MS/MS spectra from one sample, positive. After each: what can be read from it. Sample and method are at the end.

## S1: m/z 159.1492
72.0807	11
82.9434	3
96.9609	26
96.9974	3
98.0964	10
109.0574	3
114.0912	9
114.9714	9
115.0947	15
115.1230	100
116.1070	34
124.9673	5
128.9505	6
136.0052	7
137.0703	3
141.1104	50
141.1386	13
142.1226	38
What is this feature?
Tentative composition C8H19N2O+. This ion alone may not settle the call. Estimated probability 0.85. tR 32.9 min.
Fragment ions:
  m/z 72.0807 C4H10N+
  m/z 98.0964 C6H12N+
  m/z 114.0912 C6H12NO+
  m/z 115.1230 C6H15N2+
  m/z 116.1070 C6H14NO+
  m/z 141.1386 C8H17N2+
  m/z 142.1226 C8H16NO+

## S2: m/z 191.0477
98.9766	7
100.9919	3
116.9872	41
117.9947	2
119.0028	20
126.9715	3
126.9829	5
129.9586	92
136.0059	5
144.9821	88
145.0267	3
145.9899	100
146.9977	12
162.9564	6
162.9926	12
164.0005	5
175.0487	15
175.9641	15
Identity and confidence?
Likely metal adduct ion. Estimated probability 0.59. tR 33.4 min.

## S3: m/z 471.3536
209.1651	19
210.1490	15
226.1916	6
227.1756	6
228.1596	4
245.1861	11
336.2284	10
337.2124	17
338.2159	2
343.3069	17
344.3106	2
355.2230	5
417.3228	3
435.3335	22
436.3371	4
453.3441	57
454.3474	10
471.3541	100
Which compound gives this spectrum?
Tentatively NCCCCCCNC(=O)CCCCC(=O)NCCCCCCNC(=O)CCCCC(=O)O or a related isomer (C24H46N4O5, [M+H]+). Class: Fatty Acyls. Estimated probability 0.52. tR 34.4 min.
Fragment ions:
  m/z 209.1651 C12H21N2O+
  m/z 210.1490 C12H20NO2+
  m/z 226.1916 C12H24N3O+
  m/z 227.1756 C12H23N2O2+
  m/z 228.1596 C12H22NO3+
  m/z 245.1861 C12H25N2O3+
  m/z 336.2284 C20H32O4+•
  m/z 343.3069 C18H39N4O2+
  m/z 355.2230 C18H31N2O5+
  m/z 417.3228 C24H41N4O2+
  m/z 435.3335 C24H43N4O3+
  m/z 453.3441 C24H45N4O4+
  m/z 471.3541 C24H47N4O5+ (precursor)
Ranked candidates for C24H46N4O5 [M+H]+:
  NCCCCCCNC(=O)CCCCC(=O)NCCCCCCNC(=O)CCCCC(=O)O: 0.44
  not listed: 0.56

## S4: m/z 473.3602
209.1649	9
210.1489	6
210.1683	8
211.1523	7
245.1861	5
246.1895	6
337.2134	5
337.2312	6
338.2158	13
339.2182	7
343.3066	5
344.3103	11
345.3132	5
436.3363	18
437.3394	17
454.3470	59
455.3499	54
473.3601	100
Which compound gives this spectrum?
Tentative composition C24H47N4O5+. What was isolated is the M+2 isotope of that ion. tR 34.5 min.

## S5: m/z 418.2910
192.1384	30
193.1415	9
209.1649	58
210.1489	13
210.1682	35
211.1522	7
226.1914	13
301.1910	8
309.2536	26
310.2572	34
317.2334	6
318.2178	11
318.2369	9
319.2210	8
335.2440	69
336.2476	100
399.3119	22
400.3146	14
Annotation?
Ranked ion formulas (unconfirmed): C20H40N3O6+ (score 0.11, explains 71%). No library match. tR 37.6 min.

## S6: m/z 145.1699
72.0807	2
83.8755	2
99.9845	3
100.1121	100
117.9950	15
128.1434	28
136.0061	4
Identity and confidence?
Tentative composition C8H21N2+. The call may need more than this one scan. Estimated probability 0.78. tR 39.9 min.
Fragment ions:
  m/z 100.1121 C6H14N+
  m/z 128.1434 C8H18N+

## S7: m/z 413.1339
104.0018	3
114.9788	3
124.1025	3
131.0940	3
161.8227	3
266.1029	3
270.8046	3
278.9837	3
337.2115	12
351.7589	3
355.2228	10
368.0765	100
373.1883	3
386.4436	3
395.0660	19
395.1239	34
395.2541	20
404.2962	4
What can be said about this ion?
Neutral losses: H2O to 395.1239, C2H7N to 368.0765. Ranked ion formulas (unconfirmed): C21H21N2O7+ (score 0.69, explains 35%). Top candidate: [M+H]+ of C21H20N2O7. Under C21H21N2O7+: main product ions: 395.1239 C21H19N2O6+, 368.0765 C19H14NO7+. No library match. tR 40.6 min.

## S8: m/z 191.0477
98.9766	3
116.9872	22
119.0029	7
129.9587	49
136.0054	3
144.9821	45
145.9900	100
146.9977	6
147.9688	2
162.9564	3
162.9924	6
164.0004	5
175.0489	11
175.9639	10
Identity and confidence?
Likely metal adduct ion. Estimated probability 0.59. tR 40.6 min.

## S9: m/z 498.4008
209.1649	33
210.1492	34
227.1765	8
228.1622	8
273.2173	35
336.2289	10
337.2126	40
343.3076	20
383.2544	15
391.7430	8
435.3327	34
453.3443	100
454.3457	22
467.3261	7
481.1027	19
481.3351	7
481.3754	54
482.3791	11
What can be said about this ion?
Neutral losses: NH3 to 481.3754, C2H7N to 453.3443. Formula: undetermined. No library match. tR 40.8 min.

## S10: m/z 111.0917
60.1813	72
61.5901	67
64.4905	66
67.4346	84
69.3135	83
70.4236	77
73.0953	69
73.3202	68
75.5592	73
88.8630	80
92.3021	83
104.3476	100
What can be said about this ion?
Tentative composition C6H11N2+. Possibly formed in the source. Much of the strong signal is not assigned to this ion. tR 41.0 min.

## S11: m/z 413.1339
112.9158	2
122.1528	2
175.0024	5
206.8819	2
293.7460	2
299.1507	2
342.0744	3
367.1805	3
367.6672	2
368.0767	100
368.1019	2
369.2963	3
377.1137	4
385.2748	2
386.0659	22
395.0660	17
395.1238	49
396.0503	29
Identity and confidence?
Neutral losses: H2O to 395.1238, C2H7N to 368.0767. Ranked ion formulas (unconfirmed): C21H21N2O7+ (score 0.68, explains 47%). Top candidate: [M+H]+ of C21H20N2O7. Under C21H21N2O7+: main product ions: 395.1238 C21H19N2O6+, 377.1137 C21H17N2O5+, 368.0767 C19H14NO7+. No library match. tR 42.2 min.

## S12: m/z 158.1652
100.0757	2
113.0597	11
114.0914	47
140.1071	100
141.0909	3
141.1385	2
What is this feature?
Tentative composition C8H20N3+. The call may need more than this one scan. Much of the strong signal is not assigned to this ion. tR 45.9 min.

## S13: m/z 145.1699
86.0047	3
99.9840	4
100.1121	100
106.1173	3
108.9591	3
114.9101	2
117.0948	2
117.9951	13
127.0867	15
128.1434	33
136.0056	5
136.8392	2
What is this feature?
Tentative composition C8H21N2+. The call may need more than this one scan. Estimated probability 0.82. tR 46.1 min.
Fragment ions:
  m/z 100.1121 C6H14N+
  m/z 128.1434 C8H18N+

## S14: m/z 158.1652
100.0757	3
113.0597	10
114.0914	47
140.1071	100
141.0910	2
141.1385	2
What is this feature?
Tentative composition C8H20N3+. The call may need more than this one scan. Much of the strong signal is not assigned to this ion. tR 47.1 min.

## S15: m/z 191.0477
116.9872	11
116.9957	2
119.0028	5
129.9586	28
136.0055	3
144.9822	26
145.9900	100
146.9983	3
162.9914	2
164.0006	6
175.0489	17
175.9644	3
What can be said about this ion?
Likely metal adduct ion. Estimated probability 0.59. tR 47.8 min.

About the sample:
Source given for the study: environmental samples
Mass spectrometer: LTQ Orbitrap Velos Pro
Study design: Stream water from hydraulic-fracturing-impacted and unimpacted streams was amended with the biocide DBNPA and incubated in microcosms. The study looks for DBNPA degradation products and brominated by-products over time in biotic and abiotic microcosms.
Health: hydraulic fracturing unimpacted
Treatment: DBNPA biocide
Material: stream water
Setting: West Elk stream
Time: day 0
Microcosm type: biotic
Dataset: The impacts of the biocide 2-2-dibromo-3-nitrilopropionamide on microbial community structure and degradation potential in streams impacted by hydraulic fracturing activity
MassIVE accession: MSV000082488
